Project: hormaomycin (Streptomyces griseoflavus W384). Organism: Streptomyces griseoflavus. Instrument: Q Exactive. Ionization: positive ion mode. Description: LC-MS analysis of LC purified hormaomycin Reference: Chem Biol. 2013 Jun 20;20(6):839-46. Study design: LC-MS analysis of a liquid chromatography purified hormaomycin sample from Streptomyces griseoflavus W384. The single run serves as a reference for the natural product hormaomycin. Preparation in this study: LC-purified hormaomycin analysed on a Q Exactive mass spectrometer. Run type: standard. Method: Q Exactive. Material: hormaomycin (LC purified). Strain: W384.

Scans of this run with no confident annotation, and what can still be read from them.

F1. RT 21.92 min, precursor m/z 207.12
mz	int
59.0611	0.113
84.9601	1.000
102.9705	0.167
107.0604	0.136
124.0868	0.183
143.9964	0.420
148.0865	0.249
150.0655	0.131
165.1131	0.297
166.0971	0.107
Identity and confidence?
By mass alone: 124.0868 C6H10N3+.

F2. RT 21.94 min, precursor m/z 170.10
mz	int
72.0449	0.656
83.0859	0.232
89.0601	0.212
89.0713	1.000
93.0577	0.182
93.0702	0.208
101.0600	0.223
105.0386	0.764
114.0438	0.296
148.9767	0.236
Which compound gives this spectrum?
By mass alone: 93.0702 C7H9+, 89.0713 C3H9N2O+, 83.0859 C6H11+.

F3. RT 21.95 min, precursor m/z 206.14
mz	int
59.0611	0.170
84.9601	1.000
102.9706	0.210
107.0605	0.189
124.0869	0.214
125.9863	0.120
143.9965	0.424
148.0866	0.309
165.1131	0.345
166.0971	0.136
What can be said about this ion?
By mass alone: 124.0869 C6H10N3+, 107.0605 C6H7N2+, 59.0611 C2H7N2+.

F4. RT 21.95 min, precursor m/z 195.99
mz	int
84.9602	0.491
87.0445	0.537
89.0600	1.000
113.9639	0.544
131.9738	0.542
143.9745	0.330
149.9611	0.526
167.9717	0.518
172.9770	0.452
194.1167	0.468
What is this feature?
Unknown.

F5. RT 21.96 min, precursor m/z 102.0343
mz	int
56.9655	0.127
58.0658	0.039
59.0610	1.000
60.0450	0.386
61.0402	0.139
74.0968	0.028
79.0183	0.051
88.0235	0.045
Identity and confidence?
Not annotated.

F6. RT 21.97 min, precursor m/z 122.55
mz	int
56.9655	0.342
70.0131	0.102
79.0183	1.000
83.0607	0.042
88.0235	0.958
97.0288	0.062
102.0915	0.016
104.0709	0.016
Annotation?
Not annotated.

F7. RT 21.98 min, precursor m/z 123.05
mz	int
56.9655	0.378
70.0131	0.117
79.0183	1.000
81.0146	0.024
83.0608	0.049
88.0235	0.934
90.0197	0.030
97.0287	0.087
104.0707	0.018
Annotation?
Unassigned.

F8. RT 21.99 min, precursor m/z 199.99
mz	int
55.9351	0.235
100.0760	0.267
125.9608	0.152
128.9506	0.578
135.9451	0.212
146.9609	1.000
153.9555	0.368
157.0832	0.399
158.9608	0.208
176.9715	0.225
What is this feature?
Reads as inorganic or metal-containing ion. Confidence 0.80.

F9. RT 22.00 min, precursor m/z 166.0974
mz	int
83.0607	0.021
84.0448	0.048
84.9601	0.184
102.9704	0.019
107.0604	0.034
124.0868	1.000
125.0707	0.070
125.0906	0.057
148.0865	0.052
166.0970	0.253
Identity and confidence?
By mass alone: 124.0868 C6H10N3+.

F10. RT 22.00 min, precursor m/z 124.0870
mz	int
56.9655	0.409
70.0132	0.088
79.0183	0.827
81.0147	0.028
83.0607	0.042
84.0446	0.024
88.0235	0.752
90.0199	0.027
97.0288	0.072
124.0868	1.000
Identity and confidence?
By mass alone: 83.0607 C4H7N2+.

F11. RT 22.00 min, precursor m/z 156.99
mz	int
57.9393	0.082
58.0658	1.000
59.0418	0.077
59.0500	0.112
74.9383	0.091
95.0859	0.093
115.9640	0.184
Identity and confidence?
Unassigned.
